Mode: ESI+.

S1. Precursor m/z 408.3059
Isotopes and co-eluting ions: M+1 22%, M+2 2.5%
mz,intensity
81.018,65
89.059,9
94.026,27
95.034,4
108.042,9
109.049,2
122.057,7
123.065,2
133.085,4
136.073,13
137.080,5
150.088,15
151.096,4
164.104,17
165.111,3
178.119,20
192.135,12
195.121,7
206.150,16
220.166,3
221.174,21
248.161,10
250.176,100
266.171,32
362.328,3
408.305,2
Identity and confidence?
Low-mass fragments fit 89.059 C4H9O2+. Formula candidates: C22H43NNaO4+ (score 0.22, explains 100%). Retention 364 s. Energy setting: 27.

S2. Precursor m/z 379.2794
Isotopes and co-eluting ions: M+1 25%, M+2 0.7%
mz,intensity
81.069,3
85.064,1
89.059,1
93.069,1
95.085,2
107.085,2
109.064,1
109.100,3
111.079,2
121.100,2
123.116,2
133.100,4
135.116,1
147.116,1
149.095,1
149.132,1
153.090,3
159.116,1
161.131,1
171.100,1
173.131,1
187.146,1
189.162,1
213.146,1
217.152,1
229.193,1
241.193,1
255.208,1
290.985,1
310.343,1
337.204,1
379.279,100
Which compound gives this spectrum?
Low-mass fragments fit 149.132 C11H17+, 89.059 C4H9O2+. Retention 354 s. Energy setting: 27.

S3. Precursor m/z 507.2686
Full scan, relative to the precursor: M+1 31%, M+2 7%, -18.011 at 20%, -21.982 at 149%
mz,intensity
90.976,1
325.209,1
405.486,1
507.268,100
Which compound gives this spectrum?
Composition C29H40NaO6+; not identified further. Another ion of the same compound would help confirm this. Retention 355 s. Energy setting: 27.

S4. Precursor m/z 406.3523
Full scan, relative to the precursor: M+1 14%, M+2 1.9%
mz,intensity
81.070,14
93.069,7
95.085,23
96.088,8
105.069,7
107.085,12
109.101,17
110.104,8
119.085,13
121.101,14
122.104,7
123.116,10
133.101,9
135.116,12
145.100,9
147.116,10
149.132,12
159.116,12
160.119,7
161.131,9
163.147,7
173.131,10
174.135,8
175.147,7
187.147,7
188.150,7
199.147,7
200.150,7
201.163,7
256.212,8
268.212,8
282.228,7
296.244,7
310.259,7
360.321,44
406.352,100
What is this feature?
Tentative composition C30H45+. What was isolated is the M+1 isotope of that ion. Retention 355 s. Energy setting: 27.

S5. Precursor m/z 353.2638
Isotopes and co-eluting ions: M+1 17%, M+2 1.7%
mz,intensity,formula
80.947,9,
81.069,16,C6H9+
83.085,5,C6H11+
90.976,12,
93.069,6,C7H9+
95.085,25,C7H11+
97.101,8,C7H13+
107.085,11,C8H11+
109.101,23,C8H13+
111.116,4,C8H15+
119.085,4,C9H11+
121.100,12,C9H13+
123.116,20,C9H15+
133.100,7,C10H13+
135.116,9,C10H15+
137.131,6,C10H17+
147.116,5,C11H15+
149.131,11,C11H17+
151.147,4,C11H19+
159.116,6,C12H15+
161.132,6,C12H17+
165.001,3,
171.116,5,
175.147,5,C13H19+
177.162,5,C13H21+
187.147,4,C14H19+
189.163,4,C14H21+
199.146,4,
209.116,20,C10H18NaO3+
215.178,6,C16H23+
217.193,4,
229.194,4,C17H25+
237.110,21,
283.725,3,
323.786,3,
353.264,100,precursor
What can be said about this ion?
Tentative composition C19H38NaO4+. Retention 352 s. Energy setting: 27.

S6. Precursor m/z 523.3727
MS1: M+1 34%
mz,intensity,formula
463.352,100,C30H48NaO2+ (C2H4O2 lost)
523.373,22,precursor
Best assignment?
Likely formula C32H52O4 ([M+Na]+, ion C32H52NaO4+). A better scan would help confirm this. Retention 359 s. Energy setting: 27.

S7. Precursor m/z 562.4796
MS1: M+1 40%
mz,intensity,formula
87.043,1,
219.173,12,C15H23O+
284.293,41,C18H38NO+
302.303,1,
305.209,2,C19H29O3+
506.415,1,
562.479,100,precursor
What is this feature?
Tentative composition C35H64NO4+. Retention 366 s. Energy setting: 27.

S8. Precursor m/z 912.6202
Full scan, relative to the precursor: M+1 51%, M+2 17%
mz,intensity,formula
89.059,2,
111.044,3,
133.085,4,C6H13O3+
171.137,94,C10H19O2+
199.168,7,C12H23O2+
227.199,100,C14H27O2+
259.168,7,C17H23O2+
260.171,5,
261.175,2,
309.277,26,C20H37O2+
Best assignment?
Tentative composition C46H90NO16+. Retention 356 s. Energy setting: 27.

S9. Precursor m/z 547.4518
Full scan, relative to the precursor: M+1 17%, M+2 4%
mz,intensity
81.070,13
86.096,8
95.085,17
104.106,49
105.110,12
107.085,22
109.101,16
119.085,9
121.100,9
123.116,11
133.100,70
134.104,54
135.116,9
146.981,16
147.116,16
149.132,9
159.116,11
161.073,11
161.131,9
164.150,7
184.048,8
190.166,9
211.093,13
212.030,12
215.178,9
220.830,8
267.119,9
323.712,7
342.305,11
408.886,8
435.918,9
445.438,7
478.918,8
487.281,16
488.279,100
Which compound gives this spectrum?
Low-mass fragments fit 149.132 C11H17+, 147.116 C11H15+, 135.116 C10H15+, 133.100 C10H13+, 119.085 C9H11+, 109.101 C8H13+, 107.085 C8H11+, 104.106 C5H14NO+, 95.085 C7H11+, 86.096 C5H12N+, 81.070 C6H9+. Retention 357 s. Energy setting: 27.

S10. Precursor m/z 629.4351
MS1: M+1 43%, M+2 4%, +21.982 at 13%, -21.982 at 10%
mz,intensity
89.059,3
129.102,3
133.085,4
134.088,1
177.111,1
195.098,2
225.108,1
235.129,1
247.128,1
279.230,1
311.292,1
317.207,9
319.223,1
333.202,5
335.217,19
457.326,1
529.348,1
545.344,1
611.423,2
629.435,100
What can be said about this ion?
Mass differences fit H2O to 611.423. Low-mass fragments fit 89.059 C4H9O2+. Formula candidates: C33H61N2O9+ (score 0.30, explains 97%). Retention 355 s. Energy setting: 27.

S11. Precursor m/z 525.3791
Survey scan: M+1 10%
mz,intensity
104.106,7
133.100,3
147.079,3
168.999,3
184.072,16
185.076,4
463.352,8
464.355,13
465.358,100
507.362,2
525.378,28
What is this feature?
Tentative composition C32H52NaO4+. What was isolated is the M+2 isotope of that ion. Retention 353 s. Energy setting: 27.

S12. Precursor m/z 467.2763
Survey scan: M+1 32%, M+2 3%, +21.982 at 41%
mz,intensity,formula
91.054,4,
133.100,100,C10H13+
147.080,5,C10H11O+
149.095,3,
185.131,3,
213.126,4,
Annotation?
Tentative composition C29H39O5+. Retention 349 s. Energy setting: 27.
Structure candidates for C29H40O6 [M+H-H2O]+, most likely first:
- 0.23 CCCc1ccc(C2OC(C(O)CO)C3OC(c4ccc(CCC)cc4)OC(CCC)C3O2)cc1
- 0.77 not listed

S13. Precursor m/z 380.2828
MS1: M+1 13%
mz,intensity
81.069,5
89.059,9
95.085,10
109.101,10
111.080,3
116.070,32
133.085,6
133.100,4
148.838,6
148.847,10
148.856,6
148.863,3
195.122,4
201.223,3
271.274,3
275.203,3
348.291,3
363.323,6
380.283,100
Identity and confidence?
Low-mass fragments fit 133.100 C10H13+, 116.070 C5H10NO2+, 109.101 C8H13+, 95.085 C7H11+, 89.059 C4H9O2+. Retention 355 s. Energy setting: 27.

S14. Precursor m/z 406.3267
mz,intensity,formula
81.069,7,C6H9+
93.069,3,
95.085,8,C7H11+
105.069,3,
107.085,5,C8H11+
109.101,8,C8H13+
110.104,3,
119.085,5,C9H11+
121.101,6,C9H13+
123.116,3,
135.116,5,C10H15+
145.101,3,
148.119,3,
149.132,3,
150.135,3,
159.116,5,C12H15+
160.119,3,
161.131,4,
162.135,3,
163.147,3,
173.132,3,
176.150,3,
185.131,3,
187.147,3,
213.163,3,
216.181,3,
228.182,3,
240.181,3,
248.161,5,C13H23NNaO2+
256.213,3,
266.171,11,C13H25NNaO3+
270.228,3,
282.228,3,
360.321,100,C22H43NNaO+ (CH2O2 lost)
360.347,3,
406.326,51,precursor
Best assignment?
Likely formula C23H45NO3 ([M+Na]+, ion C23H45NNaO3+). Another ion of the same compound would help confirm this. The spectrum may be mixed. Retention 368 s. Energy setting: 27.

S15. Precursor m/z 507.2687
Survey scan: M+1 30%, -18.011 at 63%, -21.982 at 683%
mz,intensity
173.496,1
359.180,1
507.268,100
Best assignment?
Tentative composition C29H40NaO6+. Another ion of the same compound would help confirm this. Retention 347 s. Energy setting: 27.

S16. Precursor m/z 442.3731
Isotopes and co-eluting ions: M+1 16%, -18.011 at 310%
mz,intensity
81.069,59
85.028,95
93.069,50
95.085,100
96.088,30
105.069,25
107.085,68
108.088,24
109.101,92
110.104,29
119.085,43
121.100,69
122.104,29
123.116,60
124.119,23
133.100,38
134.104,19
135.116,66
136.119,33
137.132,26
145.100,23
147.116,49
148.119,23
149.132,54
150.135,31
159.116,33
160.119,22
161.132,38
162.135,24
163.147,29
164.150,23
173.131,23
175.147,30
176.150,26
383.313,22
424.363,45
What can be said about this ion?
Composition C30H49O2+; not identified further. Class: Prenol lipids. What was isolated is the M+1 isotope of that ion. Retention 353 s. Energy setting: 27.

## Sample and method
Sample origin: Helicoverpa armigera
Acquired on: Thermo Fusion Tribrid Orbitrap
Sample: medium: artificial diet; treatment: artificial diet with rCanPI-7 protease inhibitor; material: whole larvae; method: positive mode; time: mid response (12-24 h); chromatography: Reversed phase; ACQUITY UPLC HSS T3 (100 x 2.1mm,1.8um)
Dataset: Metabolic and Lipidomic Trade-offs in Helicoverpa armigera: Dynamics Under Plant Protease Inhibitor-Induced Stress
